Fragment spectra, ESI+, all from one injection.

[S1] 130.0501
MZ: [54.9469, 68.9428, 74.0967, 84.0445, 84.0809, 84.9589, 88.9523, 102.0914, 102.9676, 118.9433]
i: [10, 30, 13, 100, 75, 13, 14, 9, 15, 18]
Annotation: Ion formula C5H8NO3+; adduct and structure open. The spectrum may be mixed. It comes off at 662 s. Collision energy 32.

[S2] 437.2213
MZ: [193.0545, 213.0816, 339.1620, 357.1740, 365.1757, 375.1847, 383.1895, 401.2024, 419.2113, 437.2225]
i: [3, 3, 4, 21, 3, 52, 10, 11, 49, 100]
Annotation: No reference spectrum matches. Tentative formulas, best first: C21H33N4O4S+ (score 0.12, explains 83%). Losses from the precursor: H2O to 419.2113, 3 H2O to 383.1895. It comes off at 663 s. Collision energy 32.

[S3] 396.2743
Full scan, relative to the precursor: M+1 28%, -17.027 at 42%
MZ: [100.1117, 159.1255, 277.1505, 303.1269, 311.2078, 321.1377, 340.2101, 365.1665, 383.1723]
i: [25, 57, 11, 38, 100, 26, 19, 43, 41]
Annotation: Best ion formula, uncertain: C22H38NO5+. Another ion of the same compound would help confirm this. It comes off at 669 s. Collision energy 32.

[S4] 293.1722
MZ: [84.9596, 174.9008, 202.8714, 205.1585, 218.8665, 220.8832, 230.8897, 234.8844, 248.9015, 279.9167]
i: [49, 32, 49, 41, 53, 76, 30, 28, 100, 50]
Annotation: Reads as inorganic or metal-containing ion. (p = 0.80) The spectrum may be mixed. It comes off at 661 s. Collision energy 32.

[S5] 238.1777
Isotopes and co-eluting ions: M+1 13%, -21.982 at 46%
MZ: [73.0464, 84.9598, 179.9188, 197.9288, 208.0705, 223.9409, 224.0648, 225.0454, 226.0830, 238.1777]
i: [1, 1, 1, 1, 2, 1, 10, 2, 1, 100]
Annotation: Ion formula C12H25NNaO2+; adduct and structure open. Another ion of the same compound would help confirm this. It comes off at 666 s. Collision energy 32.

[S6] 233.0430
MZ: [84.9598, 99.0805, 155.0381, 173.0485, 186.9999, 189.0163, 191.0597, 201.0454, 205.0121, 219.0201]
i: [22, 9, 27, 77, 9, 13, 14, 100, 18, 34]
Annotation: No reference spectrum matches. Formula: undetermined. The spectrum may be mixed. It comes off at 665 s. Collision energy 32.

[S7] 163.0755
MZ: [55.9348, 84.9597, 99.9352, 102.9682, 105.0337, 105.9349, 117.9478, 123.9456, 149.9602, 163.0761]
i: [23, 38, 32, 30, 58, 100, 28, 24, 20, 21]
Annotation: Reads as inorganic or metal-containing ion. A better scan would help confirm this. (p = 0.78) The spectrum may be mixed. It comes off at 662 s. Collision energy 32.

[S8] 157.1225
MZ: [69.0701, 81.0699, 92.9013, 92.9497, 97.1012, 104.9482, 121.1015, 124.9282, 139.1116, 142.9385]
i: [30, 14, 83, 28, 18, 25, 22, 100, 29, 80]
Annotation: Likely formula C9H16O2 ([M+H]+, ion C9H17O2+). Some main peaks are unassigned, so the spectrum may be mixed. The spectrum may be mixed. It comes off at 664 s. Collision energy 32.

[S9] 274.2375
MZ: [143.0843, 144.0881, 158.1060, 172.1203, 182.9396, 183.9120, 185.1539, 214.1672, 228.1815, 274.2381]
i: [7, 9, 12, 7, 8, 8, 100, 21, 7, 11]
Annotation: Likely formula C15H32NO3 ([M]+, ion C15H32NO3+). A better scan would help confirm this. (p = 0.76) The spectrum may be mixed. It comes off at 669 s. Collision energy 32.
Candidates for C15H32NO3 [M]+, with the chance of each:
- 0.10 CCCCCCCCC(=O)OCC[N+](C)(C)CCO (in silico)
- 0.90 not listed
Assigned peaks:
- 185.1539 C11H21O2+
- 274.2381 C15H32NO3+ precursor

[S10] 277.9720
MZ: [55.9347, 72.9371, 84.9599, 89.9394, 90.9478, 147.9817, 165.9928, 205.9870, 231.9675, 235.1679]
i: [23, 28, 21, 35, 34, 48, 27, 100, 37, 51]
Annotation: Reads as inorganic or metal-containing ion. (p = 0.80). It comes off at 661 s. Collision energy 32.

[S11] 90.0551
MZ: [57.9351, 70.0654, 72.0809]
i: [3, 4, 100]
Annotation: Best ion formula, uncertain: C3H8NO2+. Some main peaks are unassigned, so the spectrum may be mixed. The spectrum may be mixed. It comes off at 662 s. Collision energy 32.

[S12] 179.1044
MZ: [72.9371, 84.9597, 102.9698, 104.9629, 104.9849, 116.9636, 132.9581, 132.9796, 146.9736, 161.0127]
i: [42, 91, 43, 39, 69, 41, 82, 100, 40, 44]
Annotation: Best ion formula, uncertain: C9H16NaO2+. Another ion of the same compound would help confirm this. Some main peaks are unassigned, so the spectrum may be mixed. The spectrum may be mixed. It comes off at 663 s. Collision energy 32.

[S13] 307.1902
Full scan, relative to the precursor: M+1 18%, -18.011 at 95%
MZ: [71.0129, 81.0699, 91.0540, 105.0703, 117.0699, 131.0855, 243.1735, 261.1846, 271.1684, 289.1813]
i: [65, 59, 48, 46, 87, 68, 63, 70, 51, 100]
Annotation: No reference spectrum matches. Formula: undetermined. Losses from the precursor: 2 H2O to 271.1684, CH2O2 to 261.1846, CH2O2 + H2O to 243.1735. Small ions: 131.0855 C10H11+, 117.0699 C9H9+, 105.0703 C8H9+, 91.0540 C7H7+, 81.0699 C6H9+, 71.0129 C3H3O2+. Possible markers: 91.0540 (benzyl or tropylium). It comes off at 671 s. Collision energy 32.

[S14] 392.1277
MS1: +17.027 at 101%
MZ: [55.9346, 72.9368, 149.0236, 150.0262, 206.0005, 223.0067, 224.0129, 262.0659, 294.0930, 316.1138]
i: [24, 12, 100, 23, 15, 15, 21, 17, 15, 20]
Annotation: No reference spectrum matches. Tentative formulas, best first: C18H22N3O5S+ (score 0.60, explains 72%). The first would be C18H21N3O5S as [M+H]+. Assuming C18H22N3O5S+: main product ions: 224.0129 C8H6N3O3S+, 223.0067 C10H7O4S+, 149.0236 C8H5O3+. It comes off at 671 s. Collision energy 32.

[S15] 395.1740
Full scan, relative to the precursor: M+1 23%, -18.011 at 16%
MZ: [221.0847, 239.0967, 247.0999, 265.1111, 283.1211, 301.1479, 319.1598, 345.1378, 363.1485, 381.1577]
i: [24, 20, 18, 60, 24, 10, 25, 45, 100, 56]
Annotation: Likely calcium adduct ion: CaC16H34NO5Cl+. (p = 0.50). It comes off at 671 s. Collision energy 32.

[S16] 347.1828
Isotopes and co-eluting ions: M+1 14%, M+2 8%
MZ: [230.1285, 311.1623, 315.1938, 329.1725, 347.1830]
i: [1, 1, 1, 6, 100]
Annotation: Best ion formula, uncertain: C18H28NaO5+. Class: Fatty Acyls. (p = 0.67). It comes off at 669 s. Collision energy 32.
Candidates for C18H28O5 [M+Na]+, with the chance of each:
- 0.15 CCC=CCC1C(O)CC(=O)C1C=CC(O)CCCCC(=O)O
- 0.09 CCC1C(=O)CC(O)C1C=CC(O)CC=CCCCCC(=O)O
- 0.06 CCC(O)C=CC1C(O)CC(=O)C1CC=CCCCCC(=O)O
- 0.03 CCCCCC(O)C=CC1=C(CCCCC(=O)O)C(=O)CC1O (in silico)
- 0.67 not listed
Assigned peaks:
- 230.1285 C13H19NaO2+•
- 329.1725 C18H26NaO4+
- 347.1830 C18H28NaO5+ precursor

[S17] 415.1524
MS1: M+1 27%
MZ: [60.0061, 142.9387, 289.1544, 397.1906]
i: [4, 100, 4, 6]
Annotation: Best ion formula, uncertain: C21H28KO6+. Another ion of the same compound would help confirm this. (p = 0.78). It comes off at 668 s. Collision energy 32.
Assigned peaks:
- 142.9387 C2KO5+

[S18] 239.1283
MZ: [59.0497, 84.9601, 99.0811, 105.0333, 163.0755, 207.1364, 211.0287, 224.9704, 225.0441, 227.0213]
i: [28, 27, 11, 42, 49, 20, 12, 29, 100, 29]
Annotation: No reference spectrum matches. Formula: undetermined. Small ions: 99.0811 C6H11O+, 59.0497 C3H7O+. The spectrum may be mixed. It comes off at 669 s. Collision energy 32.

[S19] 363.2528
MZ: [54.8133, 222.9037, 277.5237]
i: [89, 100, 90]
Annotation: Ion formula C22H35O4+; adduct and structure open. A better scan would help confirm this. It comes off at 667 s. Collision energy 32.

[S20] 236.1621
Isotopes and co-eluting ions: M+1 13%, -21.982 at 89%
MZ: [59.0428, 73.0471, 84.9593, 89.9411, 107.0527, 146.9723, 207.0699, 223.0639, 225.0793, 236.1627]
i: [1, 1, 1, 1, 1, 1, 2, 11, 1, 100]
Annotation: Reads as siloxane background ion. (p = 0.95). It comes off at 660 s. Collision energy 32.

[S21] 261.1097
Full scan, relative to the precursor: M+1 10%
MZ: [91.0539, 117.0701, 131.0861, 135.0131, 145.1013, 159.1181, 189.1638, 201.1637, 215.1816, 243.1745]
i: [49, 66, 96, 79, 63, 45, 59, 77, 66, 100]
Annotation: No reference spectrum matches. Formula: undetermined. Small ions: 145.1013 C11H13+, 131.0861 C10H11+, 117.0701 C9H9+, 91.0539 C7H7+. Possible markers: 91.0539 (benzyl or tropylium). It comes off at 670 s. Collision energy 32.

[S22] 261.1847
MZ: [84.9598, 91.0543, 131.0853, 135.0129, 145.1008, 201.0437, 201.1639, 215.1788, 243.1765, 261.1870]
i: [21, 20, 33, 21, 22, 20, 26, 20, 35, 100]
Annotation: Ion formula C17H25O2+; adduct and structure open. (p = 0.99) The spectrum may be mixed. It comes off at 671 s. Collision energy 32.
Assigned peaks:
- 91.0543 C7H7+
- 131.0853 C10H11+
- 145.1008 C11H13+
- 201.1639 C15H21+
- 215.1788 C16H23+
- 261.1870 C17H25O2+ precursor

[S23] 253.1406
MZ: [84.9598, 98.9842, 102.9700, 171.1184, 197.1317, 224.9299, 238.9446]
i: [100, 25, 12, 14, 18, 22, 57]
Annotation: Reads as inorganic or metal-containing ion. A better scan would help confirm this. (p = 0.78) The spectrum may be mixed. It comes off at 663 s. Collision energy 32.

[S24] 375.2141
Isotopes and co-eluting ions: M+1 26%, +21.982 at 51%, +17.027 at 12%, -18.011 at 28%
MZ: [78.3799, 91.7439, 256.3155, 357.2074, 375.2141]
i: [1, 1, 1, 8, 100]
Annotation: Ion formula C20H32NaO5+; adduct and structure open. A better scan would help confirm this. It comes off at 669 s. Collision energy 32.

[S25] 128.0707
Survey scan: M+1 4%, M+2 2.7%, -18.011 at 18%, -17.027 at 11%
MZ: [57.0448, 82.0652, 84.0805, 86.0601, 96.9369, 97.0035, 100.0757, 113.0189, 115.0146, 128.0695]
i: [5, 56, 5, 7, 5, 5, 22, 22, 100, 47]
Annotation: Ion formula C6H10NO2+; adduct and structure open. It comes off at 667 s. Collision energy 32.

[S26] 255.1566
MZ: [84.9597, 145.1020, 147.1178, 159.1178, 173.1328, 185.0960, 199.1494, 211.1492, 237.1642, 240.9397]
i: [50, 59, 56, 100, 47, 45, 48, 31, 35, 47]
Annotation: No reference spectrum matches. Formula: undetermined. The spectrum may be mixed. It comes off at 668 s. Collision energy 32.

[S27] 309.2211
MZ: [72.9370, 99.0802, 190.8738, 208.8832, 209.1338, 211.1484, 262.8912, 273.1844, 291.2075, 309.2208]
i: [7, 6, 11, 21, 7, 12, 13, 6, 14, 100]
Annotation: Ion formula C22H29O+; adduct and structure open. A better scan would help confirm this. The spectrum may be mixed. It comes off at 665 s. Collision energy 32.

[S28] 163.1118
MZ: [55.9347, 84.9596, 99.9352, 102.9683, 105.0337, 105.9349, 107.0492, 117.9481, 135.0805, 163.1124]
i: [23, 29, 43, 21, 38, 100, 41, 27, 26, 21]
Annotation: Reads as inorganic or metal-containing ion. (p = 0.80) The spectrum may be mixed. It comes off at 667 s. Collision energy 32.

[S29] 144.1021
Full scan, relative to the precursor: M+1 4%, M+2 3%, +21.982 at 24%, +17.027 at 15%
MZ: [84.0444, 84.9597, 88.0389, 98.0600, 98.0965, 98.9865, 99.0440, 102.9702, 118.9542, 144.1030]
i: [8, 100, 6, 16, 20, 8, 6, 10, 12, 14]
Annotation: Ion formula C7H14NO2+; adduct and structure open. Some main peaks are unassigned, so the spectrum may be mixed. It comes off at 667 s. Collision energy 32.

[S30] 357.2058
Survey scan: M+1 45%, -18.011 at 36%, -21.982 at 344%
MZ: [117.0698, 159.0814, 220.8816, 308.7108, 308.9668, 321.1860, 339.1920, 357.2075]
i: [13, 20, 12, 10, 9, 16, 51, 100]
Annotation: Best ion formula, uncertain: C22H29O4+. It comes off at 670 s. Collision energy 32.

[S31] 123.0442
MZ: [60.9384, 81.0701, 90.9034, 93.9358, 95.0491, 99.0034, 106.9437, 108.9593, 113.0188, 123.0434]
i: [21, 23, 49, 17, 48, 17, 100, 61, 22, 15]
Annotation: Best ion formula, uncertain: C7H7O2+. May be an in-source fragment. Some main peaks are unassigned, so the spectrum may be mixed. The spectrum may be mixed. It comes off at 662 s. Collision energy 32.

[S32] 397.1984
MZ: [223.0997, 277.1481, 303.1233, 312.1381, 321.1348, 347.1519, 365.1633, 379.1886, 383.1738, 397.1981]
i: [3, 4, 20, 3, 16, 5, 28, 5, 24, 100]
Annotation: Ion formula C22H30NaO5+; adduct and structure open. A better scan would help confirm this. The spectrum may be mixed. It comes off at 670 s. Collision energy 32.

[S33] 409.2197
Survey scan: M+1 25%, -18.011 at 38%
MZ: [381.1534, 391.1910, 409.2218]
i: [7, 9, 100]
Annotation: Best ion formula, uncertain: C20H34NaO7+. Another ion of the same compound would help confirm this. It comes off at 668 s. Collision energy 32.

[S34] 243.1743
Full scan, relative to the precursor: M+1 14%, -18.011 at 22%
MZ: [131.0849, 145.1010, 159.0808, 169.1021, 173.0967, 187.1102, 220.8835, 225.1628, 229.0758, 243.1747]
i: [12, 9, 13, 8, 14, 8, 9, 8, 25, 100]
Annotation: Ion formula C17H23O+; adduct and structure open. (p = 1.00). It comes off at 671 s. Collision energy 32.
Assigned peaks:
- 131.0849 C10H11+
- 145.1010 C11H13+
- 159.0808 C11H11O+
- 169.1021 C13H13+
- 173.0967 C12H13O+
- 243.1747 C17H23O+ precursor

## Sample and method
Sample origin: Homo sapiens
Acquired on: Thermo Q Exactive HF-X Orbitrap
Clinical group: low semen quality
Material: seminal plasma
Birth outcome: Live birth
This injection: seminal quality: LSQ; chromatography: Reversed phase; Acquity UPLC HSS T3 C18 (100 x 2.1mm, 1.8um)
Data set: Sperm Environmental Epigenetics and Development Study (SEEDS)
